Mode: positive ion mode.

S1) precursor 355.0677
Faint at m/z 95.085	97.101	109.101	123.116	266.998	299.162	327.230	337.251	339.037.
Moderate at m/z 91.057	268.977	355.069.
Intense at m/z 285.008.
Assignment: Likely siloxane background ion. Elutes at 21.3 min.

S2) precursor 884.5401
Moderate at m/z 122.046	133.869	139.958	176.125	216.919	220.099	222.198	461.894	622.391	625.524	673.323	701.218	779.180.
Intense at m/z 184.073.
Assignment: Ion formula probably C50H79NO10P+. Elutes at 21.7 min.
Peaks:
  184.073 C5H15NO4P+

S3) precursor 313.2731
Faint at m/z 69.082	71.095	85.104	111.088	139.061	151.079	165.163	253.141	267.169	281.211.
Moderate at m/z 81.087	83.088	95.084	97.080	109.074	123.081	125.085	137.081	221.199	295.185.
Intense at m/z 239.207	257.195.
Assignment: Ion formula C19H37O3+; adduct and structure open. This scan alone may not settle the call. Some main peaks are unassigned, so the spectrum may be mixed. Elutes at 21.8 min.

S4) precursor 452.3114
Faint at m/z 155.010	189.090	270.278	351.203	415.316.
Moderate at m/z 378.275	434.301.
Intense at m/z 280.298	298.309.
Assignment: Tentatively the lipid LPE O-17:1 (C22H46NO6P, [M+H]+). Elutes at 21.9 min.
Peaks:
  434.301 C22H45NO5P+ (H2O lost)
  378.275 C19H41NO4P+ (C3H6O2 lost)
  298.309 C19H40NO+
  280.298 C19H38N+

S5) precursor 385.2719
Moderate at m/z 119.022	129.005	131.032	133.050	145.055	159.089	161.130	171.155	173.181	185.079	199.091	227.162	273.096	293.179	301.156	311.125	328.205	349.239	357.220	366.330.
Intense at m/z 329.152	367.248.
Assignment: Ion formula C25H37O3+; adduct and structure open. This scan alone may not settle the call. Some main peaks are unassigned, so the spectrum may be mixed. Elutes at 22.0 min.

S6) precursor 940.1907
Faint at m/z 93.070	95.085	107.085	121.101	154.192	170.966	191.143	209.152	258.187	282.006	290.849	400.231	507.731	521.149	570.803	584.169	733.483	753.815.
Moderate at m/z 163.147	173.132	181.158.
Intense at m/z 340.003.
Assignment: Fragments with one fitting formula: 173.132 C13H17+, 163.147 C12H19+. Formula: undetermined. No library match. Elutes at 22.0 min.

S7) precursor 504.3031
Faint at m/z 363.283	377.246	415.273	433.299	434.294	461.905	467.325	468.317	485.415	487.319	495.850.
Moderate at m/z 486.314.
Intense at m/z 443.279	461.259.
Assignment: Ion formula C23H48NNaO7P+; adduct and structure open. This scan alone may not settle the call. Elutes at 22.0 min.

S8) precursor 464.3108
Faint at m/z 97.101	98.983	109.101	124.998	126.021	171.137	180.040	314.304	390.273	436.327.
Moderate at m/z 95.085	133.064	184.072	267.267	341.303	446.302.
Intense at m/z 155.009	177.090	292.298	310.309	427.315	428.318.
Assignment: Likely formula C23H46NO6P ([M+H]+, ion C23H47NO6P+). Elutes at 22.1 min.
Peaks:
  446.302 C23H45NO5P+ (H2O lost)
  341.303 C21H41O3+
  314.304 C19H40NO2+
  310.309 C20H40NO+
  292.298 C20H38N+
  267.267 C18H35O+
  184.072 C5H15NO4P+
  177.090 C11H13O2+
  171.137 C10H19O2+
  155.009 C3H8O5P+
  133.064 C9H9O+
  124.998 C2H6O4P+
  109.101 C8H13+
  98.983 H4O4P+
  97.101 C7H13+
  95.085 C7H11+

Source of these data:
Source: Homo sapiens
MS platform: LTQ Orbitrap Velos
Preparation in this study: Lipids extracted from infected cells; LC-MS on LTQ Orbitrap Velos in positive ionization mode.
Treatment: icSARS-CoV infection
Strain: 2B4
Method: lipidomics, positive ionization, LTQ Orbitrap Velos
Material: cells
Dose: MOI 5
Time: 48 h post-infection
Data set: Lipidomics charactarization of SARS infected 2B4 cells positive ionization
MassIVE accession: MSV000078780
